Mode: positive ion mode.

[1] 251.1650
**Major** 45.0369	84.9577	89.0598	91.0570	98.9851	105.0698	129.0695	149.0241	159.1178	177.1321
Composition C15H23O3+; not identified further. Some main peaks are unassigned, so the spectrum may be mixed. Eluted at 4.5 min.

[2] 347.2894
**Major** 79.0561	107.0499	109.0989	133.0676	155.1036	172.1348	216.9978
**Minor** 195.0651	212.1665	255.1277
No annotation. Eluted at 4.6 min.

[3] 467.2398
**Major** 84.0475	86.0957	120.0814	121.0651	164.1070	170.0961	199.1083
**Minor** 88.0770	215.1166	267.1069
Fragments with one fitting formula: 120.0814 C8H10N+, 88.0770 C4H10NO+, 86.0957 C5H12N+. Often a marker: 120.0814 (phenylalanine immonium), 86.0957 (leucine or isoleucine immonium); isomers are possible. Eluted at 4.9 min.

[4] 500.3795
**Major** 59.0528	117.0925 [C6H13O2+]	233.1722	447.2772	483.3099	483.3589 [C24H51O9+ loss of NH3]
**Minor** 115.0742 [C6H11O2+]	306.2684	309.2251	500.3858 [C24H54NO9+ precursor]
Tentatively PPG (8), CC(O)COC(C)COC(C)COC(C)COC(C)COC(C)COC(C)COC(C)CO (C24H50O9, [M+NH4]+). Eluted at 5.0 min.
Possible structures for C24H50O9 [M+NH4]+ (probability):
PPG (8), CC(O)COC(C)COC(C)COC(C)COC(C)COC(C)COC(C)COC(C)CO, p=0.56
none of these, p=0.44

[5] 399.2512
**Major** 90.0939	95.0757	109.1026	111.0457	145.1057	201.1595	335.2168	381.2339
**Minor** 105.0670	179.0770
Fragments with one fitting formula: 111.0457 C6H7O2+, 109.1026 C8H13+. Eluted at 5.1 min.

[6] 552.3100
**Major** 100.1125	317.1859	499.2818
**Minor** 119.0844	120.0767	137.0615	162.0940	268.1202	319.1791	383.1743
Fragments with one fitting formula: 100.1125 C6H14N+. Eluted at 5.2 min.

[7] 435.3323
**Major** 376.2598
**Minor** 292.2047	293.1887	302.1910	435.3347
Mass differences fit C3H9N to 376.2598. Tentative formulas, best first: C24H43N4O3+ 0.27. Eluted at 5.4 min.

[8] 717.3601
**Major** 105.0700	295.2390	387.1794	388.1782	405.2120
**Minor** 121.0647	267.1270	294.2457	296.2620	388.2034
No annotation. Eluted at 5.5 min.

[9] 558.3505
**Major** 72.0827	225.1934	243.2070 [C13H27N2O2+]	270.1442	271.2001	322.2094 [C12H28N5O5+]	522.3252 [C26H44N5O6+ loss of 2 H2O]	530.3301	540.3425 [C26H46N5O7+ loss of H2O]	558.3546 [C26H48N5O8+ precursor]
Best ion formula, uncertain: C26H48N5O8+. This spectrum alone may not be enough to confirm it. Eluted at 5.5 min.

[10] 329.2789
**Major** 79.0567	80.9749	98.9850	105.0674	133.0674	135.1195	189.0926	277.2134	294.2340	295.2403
Best ion formula, uncertain: C18H37N2O3+. Another ion of the same compound would help confirm this. Some main peaks are unassigned, so the spectrum may be mixed. Eluted at 5.7 min.

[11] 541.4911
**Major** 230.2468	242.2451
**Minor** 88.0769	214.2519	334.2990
Fragments with one fitting formula: 88.0769 C4H10NO+. Tentative formulas, best first: C32H65N2O4+ 0.12. Eluted at 5.9 min.

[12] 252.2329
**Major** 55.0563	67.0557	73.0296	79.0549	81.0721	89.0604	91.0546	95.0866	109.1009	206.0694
Composition C16H30NO+; not identified further. A better scan would help confirm this. Some main peaks are unassigned, so the spectrum may be mixed. Eluted at 6.0 min.

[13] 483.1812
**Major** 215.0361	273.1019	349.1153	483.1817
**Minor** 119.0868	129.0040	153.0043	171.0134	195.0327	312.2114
Fragments with one fitting formula: 119.0868 C9H11+. Eluted at 6.0 min.

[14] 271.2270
**Major** 43.0567	55.0574	67.0554 [C5H7+]	69.0712 [C5H9+]	91.0575	95.0869 [C7H11+]	109.0989	121.1014 [C9H13+]	133.0998	235.2035
Composition C16H31O3+; not identified further. Class: Fatty Acyls. Eluted at 6.1 min.

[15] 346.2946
**Major** 101.0596 [C5H9O2+]	186.1321	293.2158
**Minor** 83.0486 [C5H7O+]	125.0970 [C8H13O+]	139.0759 [C8H11O2+]	251.1948
Best ion formula, uncertain: C19H40NO4+. Another ion of the same compound would help confirm this. Eluted at 6.3 min.

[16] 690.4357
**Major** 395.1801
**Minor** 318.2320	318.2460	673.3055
Tentative formulas, best first: C35H65NO10P+ 0.13. Eluted at 6.4 min.

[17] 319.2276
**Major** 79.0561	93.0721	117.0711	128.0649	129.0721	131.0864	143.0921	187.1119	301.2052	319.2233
Ion C20H31O3+, likely [M+H]+ of C20H30O3; structure open. Eluted at 6.6 min.

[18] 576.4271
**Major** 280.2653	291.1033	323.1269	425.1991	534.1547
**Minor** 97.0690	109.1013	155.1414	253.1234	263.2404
Best ion formula, uncertain: C32H59NNaO6+. Another ion of the same compound would help confirm this. Some main peaks are unassigned, so the spectrum may be mixed. Eluted at 6.7 min.

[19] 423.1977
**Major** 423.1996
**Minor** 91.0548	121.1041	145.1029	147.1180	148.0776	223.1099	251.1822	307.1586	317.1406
Fragments with one fitting formula: 147.1180 C11H15+, 91.0548 C7H7+. Often a marker: 91.0548 (benzyl or tropylium); isomers are possible. Eluted at 6.7 min.

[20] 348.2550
**Major** 80.0509 [C5H6N+]	105.0704 [C8H9+]	107.0504 [C7H7O+]	133.0647 [C9H9O+]	181.0854 [C10H13O3+]	307.1561	325.1798	348.2590
**Minor** 79.0561	163.0755 [C10H11O2+]
Composition C21H34NO3+; not identified further. Eluted at 6.7 min.

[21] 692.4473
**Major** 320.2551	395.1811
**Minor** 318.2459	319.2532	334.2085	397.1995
Tentative formulas, best first: C35H67NO10P+ 0.08. Eluted at 6.8 min.

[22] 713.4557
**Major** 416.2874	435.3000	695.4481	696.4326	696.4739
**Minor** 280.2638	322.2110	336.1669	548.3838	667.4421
Mass differences fit NH3 to 696.4326, H2O to 695.4481. Eluted at 6.9 min.

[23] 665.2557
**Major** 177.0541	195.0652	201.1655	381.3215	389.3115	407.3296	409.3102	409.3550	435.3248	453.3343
Unassigned. Eluted at 6.9 min.

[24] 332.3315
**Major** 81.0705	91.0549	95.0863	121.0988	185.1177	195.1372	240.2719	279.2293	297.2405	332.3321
Best ion formula, uncertain: C23H42N+. Eluted at 7.0 min.

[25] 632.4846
**Major** 318.2380
**Minor** 137.0609 [C8H9O2+]	220.0877	231.0766	248.0805	276.0798	279.2247	319.2452 [C24H31+]	335.1223	337.2323
Best ion formula, uncertain: C36H67NNaO6+. Another ion of the same compound would help confirm this. Eluted at 7.1 min.

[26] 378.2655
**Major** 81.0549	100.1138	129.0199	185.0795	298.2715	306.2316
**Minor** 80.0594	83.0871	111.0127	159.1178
Fragments with one fitting formula: 159.1178 C12H15+, 100.1138 C6H14N+, 83.0871 C6H11+. Eluted at 7.1 min.

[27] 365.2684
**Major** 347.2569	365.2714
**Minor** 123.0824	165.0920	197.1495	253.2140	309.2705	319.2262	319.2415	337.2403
Mass differences fit H2O to 347.2569, C2H4 to 337.2403, C2H6O to 319.2262. Fragments with one fitting formula: 123.0824 C8H11O+. Eluted at 7.1 min.

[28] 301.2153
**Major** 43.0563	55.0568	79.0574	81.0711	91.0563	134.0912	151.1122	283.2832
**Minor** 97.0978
Composition C18H30NaO2+; not identified further. Another ion of the same compound would help confirm this. Eluted at 7.2 min.

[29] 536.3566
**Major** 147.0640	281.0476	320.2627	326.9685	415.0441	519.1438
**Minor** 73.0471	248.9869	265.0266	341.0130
Best ion formula, uncertain: C25H55KNO8+. Another ion of the same compound would help confirm this. Eluted at 7.4 min.

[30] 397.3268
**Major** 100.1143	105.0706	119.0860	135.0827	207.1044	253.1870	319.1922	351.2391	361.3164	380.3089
Fragments with one fitting formula: 119.0860 C9H11+, 105.0706 C8H9+. Eluted at 7.4 min.

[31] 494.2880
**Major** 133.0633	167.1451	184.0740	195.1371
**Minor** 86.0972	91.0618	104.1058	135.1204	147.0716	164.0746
Fragments with one fitting formula: 167.1451 C11H19O+, 104.1058 C5H14NO+, 86.0972 C5H12N+. Eluted at 7.5 min.

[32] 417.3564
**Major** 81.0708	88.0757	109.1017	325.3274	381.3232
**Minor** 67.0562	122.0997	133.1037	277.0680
Fragments with one fitting formula: 109.1017 C8H13+, 88.0757 C4H10NO+, 81.0708 C6H9+. Eluted at 7.5 min.

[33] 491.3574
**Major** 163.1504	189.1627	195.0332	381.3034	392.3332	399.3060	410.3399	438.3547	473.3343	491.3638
Composition C26H51O8+; not identified further. Another ion of the same compound would help confirm this. Eluted at 7.5 min.

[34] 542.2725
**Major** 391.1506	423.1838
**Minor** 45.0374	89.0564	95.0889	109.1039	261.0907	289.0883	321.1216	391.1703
Tentative formulas, best first: C23H45NO11P+ 0.12. Eluted at 7.5 min.

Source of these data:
Source given for the study: unidentified soil organisms
MS platform: TripleTOF 5600
Method: positive mode, TripleTOF 5600
Material: soil
Data set: Nitrogen deposition soil samples
